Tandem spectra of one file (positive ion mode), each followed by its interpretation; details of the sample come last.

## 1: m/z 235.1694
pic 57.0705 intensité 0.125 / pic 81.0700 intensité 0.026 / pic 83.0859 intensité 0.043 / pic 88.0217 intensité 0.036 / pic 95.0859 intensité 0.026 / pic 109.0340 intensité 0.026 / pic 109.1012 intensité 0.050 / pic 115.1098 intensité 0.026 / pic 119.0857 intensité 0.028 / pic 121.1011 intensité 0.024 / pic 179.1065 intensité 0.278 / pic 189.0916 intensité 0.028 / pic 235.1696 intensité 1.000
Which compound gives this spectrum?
Fragment formulas: 179.1065 C11H15O2+, 119.0857 C9H11+, 109.1012 C8H13+, 83.0859 C6H11+, 81.0700 C6H9+, 57.0705 C4H9+. [M+H]+ of C15H22O2; a weak lead is 3,5-Ditert-butyl-4-hydroxybenzaldehyde, CC(C)(C)c1cc(C=O)cc(C(C)(C)C)c1O or something close to it. (p = 0.54). Elutes at 5 s.
Chance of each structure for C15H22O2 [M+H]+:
  3,5-Ditert-butyl-4-hydroxybenzaldehyde, CC(C)(C)c1cc(C=O)cc(C(C)(C)C)c1O (0.41)
  3,5-Di-tert-butylsalicylaldehyde, CC(C)(C)c1cc(C=O)c(O)c(C(C)(C)C)c1 (0.06)
  not listed (0.53)

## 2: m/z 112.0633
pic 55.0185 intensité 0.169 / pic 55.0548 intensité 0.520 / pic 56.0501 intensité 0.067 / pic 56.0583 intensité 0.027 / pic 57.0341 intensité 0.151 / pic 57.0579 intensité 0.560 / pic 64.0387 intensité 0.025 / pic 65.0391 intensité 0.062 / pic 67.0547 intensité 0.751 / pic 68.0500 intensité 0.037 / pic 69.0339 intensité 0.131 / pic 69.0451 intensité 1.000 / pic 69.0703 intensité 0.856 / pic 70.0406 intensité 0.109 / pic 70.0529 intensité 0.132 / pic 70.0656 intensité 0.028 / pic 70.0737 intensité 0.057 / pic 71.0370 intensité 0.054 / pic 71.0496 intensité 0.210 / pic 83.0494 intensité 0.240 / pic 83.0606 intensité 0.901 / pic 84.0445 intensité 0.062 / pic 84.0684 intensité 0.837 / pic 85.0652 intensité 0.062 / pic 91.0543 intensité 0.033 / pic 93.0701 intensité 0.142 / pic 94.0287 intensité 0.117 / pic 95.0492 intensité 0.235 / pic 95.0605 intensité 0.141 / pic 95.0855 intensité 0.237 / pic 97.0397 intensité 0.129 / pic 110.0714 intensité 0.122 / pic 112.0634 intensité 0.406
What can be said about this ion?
Neutral losses: CO to 84.0684, C2H2O to 70.0529. By mass alone: 83.0606 C4H7N2+, 83.0494 C5H7O+, 69.0451 C3H5N2+, 67.0547 C5H7+, 55.0548 C4H7+. Elutes at 8 s.

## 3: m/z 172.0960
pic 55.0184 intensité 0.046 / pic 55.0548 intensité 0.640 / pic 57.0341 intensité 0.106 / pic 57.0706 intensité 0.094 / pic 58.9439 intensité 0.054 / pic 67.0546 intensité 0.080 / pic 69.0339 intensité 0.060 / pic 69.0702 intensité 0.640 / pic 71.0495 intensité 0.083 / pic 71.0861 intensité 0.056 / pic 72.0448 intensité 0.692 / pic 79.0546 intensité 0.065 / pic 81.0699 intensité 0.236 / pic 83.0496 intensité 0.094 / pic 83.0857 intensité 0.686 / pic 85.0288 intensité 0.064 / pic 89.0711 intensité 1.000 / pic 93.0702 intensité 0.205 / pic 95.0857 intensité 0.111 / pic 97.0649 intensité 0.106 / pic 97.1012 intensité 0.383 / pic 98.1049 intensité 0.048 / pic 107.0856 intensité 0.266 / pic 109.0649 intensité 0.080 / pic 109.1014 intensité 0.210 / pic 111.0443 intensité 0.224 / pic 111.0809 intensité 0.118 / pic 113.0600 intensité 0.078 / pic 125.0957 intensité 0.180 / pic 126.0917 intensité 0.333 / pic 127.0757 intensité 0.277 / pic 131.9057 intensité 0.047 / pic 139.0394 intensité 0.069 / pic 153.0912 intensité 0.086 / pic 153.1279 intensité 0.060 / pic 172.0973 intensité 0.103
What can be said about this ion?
Likely formula C8H13NO3 ([M+H]+, ion C8H14NO3+). (p = 0.80). Elutes at 15 s.

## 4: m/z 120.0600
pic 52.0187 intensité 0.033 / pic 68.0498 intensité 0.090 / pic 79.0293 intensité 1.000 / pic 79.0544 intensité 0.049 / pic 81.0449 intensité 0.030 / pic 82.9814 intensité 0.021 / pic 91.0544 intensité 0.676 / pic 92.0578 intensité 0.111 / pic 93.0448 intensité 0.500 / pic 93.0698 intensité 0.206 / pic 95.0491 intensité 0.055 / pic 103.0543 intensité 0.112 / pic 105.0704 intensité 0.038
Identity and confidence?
Not annotated. Elutes at 16 s.

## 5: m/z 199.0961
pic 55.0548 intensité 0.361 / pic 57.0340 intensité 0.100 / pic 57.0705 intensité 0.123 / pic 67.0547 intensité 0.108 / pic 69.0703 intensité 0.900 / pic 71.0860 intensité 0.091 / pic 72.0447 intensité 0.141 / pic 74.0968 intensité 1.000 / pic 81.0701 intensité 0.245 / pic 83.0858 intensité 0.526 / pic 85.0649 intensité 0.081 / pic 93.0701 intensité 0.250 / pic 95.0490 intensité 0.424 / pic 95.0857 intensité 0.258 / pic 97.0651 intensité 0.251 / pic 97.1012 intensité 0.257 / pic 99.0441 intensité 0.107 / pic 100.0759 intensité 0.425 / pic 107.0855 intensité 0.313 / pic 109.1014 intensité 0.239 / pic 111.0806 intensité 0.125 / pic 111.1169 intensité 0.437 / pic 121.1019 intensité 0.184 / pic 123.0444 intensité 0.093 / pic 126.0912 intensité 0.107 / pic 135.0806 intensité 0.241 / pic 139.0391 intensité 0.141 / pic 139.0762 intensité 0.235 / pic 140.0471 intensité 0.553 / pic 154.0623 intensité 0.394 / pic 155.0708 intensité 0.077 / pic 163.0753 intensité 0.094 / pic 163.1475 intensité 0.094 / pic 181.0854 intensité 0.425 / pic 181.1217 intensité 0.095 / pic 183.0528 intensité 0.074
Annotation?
Fragment formulas: 83.0858 C6H11+, 69.0703 C5H9+. Likely formula C10H14O4 ([M+H]+, ion C10H15O4+). (p = 0.91). Elutes at 11 s.

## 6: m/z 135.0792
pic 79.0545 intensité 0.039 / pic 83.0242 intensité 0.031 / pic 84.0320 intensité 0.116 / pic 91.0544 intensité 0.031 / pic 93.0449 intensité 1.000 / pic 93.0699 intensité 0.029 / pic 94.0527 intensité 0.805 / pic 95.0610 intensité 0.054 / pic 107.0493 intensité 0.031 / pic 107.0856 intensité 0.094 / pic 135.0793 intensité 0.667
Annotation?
By mass alone: 107.0856 C8H11+, 95.0610 C5H7N2+, 93.0449 C5H5N2+. Elutes at 16 s.

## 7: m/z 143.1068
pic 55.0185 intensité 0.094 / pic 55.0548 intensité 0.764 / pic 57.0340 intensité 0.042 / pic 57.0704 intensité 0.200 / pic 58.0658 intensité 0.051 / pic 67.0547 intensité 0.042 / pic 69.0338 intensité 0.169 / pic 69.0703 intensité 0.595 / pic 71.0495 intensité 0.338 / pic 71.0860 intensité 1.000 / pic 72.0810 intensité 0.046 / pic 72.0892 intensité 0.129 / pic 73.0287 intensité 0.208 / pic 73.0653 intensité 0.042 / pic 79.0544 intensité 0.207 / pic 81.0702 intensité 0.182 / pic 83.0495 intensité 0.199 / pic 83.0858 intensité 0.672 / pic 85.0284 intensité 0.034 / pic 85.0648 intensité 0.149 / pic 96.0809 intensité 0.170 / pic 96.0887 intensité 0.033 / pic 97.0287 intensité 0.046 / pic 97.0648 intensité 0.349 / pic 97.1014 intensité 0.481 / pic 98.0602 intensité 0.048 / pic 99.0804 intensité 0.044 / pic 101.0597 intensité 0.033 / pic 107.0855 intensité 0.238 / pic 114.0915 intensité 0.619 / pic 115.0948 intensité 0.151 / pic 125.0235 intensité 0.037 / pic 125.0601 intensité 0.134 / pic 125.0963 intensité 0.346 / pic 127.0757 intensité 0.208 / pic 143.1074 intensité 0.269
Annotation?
Fragment formulas: 83.0858 C6H11+, 71.0860 C5H11+, 55.0548 C4H7+. Likely formula C8H14O2 ([M+H]+, ion C8H15O2+). (p = 0.85). Elutes at 5 s.
Chance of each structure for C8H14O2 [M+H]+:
  Octane-2,3-dione, CCCCCC(=O)C(C)=O (0.26)
  1-hydroxyoct-1-en-3-one, CCCCCC(=O)C=CO (0.12)
  5-methylheptane-2,3-dione, CCC(C)CC(=O)C(C)=O (0.04)
  not listed (0.58)

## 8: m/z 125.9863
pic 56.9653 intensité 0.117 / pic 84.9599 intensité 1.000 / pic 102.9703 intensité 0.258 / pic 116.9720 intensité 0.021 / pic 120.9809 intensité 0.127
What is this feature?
Likely calcium adduct ion: CaC3H4NO2+. (p = 0.65). Elutes at 3 s.

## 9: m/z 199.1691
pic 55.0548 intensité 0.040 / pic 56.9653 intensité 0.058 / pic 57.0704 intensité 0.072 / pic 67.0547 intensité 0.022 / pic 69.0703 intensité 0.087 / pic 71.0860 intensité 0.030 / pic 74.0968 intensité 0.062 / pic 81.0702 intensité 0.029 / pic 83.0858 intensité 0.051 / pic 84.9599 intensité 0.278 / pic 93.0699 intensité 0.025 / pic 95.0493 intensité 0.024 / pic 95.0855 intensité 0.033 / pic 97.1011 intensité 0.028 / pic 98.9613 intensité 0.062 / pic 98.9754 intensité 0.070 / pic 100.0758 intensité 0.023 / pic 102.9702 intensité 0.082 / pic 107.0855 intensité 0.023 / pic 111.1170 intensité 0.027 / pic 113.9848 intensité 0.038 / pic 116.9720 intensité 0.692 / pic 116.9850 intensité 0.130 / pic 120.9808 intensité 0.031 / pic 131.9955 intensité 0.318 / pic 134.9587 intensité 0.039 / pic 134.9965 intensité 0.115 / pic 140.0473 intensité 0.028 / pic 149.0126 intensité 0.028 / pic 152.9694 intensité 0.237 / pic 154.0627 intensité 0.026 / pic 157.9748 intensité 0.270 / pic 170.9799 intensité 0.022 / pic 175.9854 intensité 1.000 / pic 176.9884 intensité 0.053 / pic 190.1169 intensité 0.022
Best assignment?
The ion is C12H23O2+. This scan alone may not settle the call. Some main peaks are unassigned, so the spectrum may be mixed. Elutes at 15 s.

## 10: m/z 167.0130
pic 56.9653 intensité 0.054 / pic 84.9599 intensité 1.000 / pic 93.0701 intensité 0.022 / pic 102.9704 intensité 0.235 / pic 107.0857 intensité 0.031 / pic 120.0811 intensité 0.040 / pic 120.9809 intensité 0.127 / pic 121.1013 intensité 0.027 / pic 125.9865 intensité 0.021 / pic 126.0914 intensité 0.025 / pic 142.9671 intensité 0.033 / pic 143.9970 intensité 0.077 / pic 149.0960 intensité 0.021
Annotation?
Likely inorganic or metal-containing ion. (p = 0.80). Elutes at 3 s.

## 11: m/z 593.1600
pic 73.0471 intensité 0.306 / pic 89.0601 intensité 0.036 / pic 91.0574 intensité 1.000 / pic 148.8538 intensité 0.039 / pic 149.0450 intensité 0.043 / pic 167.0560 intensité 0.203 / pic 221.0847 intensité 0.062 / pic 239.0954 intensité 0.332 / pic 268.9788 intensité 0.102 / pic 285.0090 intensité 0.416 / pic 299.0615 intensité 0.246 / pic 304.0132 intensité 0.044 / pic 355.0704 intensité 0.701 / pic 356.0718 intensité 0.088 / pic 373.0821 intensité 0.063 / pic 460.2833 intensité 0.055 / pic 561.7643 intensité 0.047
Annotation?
Likely siloxane background ion. (p = 0.95). Elutes at 4 s.

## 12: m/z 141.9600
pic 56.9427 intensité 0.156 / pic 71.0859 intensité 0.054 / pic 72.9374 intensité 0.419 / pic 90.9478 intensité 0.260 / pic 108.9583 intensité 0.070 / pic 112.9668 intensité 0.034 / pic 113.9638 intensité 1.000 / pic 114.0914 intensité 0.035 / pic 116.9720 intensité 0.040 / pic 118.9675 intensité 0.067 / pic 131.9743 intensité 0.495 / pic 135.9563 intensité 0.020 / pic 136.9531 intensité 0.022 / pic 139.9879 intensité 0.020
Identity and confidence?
Likely inorganic or metal-containing ion. (p = 0.80). Elutes at 3 s.

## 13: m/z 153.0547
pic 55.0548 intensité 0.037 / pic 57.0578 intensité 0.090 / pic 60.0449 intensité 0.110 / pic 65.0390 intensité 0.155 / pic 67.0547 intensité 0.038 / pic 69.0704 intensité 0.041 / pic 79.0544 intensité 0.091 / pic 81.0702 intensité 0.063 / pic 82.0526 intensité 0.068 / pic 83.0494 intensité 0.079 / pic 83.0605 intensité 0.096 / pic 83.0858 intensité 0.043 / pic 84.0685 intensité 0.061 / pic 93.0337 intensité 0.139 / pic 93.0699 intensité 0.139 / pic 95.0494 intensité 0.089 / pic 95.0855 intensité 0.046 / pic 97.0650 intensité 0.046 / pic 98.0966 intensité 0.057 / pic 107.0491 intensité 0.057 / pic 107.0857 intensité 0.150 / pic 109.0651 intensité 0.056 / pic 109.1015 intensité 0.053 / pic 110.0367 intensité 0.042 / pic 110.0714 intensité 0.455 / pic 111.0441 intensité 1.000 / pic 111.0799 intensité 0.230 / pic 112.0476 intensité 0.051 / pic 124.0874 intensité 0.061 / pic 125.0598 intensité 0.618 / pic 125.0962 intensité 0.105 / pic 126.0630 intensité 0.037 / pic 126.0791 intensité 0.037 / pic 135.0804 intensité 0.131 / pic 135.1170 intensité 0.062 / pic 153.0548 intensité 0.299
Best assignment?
Likely formula C8H8O3 ([M+H]+, ion C8H9O3+). (p = 0.75). Elutes at 14 s.
Chance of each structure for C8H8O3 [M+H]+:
  Vanillin, COc1cc(C=O)ccc1O (0.15)
  Ortho-Vanillin, COc1cccc(C=O)c1O (0.03)
  not listed (0.82)

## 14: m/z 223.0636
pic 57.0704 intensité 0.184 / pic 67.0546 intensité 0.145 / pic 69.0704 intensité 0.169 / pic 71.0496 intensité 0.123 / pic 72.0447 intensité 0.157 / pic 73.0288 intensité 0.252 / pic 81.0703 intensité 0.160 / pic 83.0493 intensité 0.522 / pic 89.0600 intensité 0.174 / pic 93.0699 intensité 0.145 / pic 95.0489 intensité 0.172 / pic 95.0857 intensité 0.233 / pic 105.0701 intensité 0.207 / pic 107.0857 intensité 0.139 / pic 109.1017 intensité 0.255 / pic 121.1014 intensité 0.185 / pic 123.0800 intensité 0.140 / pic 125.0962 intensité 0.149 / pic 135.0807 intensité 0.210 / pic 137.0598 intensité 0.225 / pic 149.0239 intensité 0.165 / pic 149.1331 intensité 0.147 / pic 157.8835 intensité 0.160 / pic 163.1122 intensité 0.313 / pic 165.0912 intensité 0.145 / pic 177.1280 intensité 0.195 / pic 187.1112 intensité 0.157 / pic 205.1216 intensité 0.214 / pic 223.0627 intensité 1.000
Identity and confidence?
By mass alone: 105.0701 C8H9+, 95.0857 C7H11+, 89.0600 C4H9O2+, 73.0288 C3H5O2+, 57.0704 C4H9+. Elutes at 5 s.

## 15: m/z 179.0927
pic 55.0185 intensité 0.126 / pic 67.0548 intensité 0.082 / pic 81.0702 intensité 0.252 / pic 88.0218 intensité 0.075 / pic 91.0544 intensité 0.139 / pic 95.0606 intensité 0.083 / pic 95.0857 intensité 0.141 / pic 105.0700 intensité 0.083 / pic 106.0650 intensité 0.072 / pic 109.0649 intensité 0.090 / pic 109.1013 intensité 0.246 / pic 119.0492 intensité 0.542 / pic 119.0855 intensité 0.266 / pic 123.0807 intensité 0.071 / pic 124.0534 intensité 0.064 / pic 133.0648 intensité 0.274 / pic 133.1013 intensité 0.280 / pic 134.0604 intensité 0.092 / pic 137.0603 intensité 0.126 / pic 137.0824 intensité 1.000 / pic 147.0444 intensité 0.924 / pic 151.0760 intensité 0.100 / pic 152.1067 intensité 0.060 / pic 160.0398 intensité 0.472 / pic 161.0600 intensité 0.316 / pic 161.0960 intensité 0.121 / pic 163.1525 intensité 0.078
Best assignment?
Ion formula probably C8H11N4O+. This scan alone may not settle the call. Elutes at 10 s.

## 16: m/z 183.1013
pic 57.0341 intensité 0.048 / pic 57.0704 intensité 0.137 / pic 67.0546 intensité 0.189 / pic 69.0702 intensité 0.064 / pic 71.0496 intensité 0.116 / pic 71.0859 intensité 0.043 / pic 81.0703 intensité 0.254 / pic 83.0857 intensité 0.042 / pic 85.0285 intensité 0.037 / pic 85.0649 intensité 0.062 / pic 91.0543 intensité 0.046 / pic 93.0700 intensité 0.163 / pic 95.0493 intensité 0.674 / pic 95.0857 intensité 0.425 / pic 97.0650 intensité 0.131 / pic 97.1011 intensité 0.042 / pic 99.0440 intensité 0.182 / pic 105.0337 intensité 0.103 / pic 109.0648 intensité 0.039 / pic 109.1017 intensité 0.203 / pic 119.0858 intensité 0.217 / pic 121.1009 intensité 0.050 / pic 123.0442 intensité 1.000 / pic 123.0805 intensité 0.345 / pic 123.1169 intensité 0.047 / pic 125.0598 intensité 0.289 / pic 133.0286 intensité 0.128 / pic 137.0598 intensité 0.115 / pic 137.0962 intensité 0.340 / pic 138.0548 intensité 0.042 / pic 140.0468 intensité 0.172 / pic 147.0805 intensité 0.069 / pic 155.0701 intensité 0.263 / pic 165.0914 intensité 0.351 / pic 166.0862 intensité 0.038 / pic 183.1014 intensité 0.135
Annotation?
The ion is C10H15O3+. This scan alone may not settle the call. (p = 0.96). Elutes at 7 s.

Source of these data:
Source: Homo sapiens
MS platform: Q Exactive
Study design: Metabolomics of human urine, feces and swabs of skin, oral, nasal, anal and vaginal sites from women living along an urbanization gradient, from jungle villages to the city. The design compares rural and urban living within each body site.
Run type: standard
Method: C18 positive ESI, Q Exactive
Material: standard mix of compounds
Study: Amerindians UrbanizationGradient
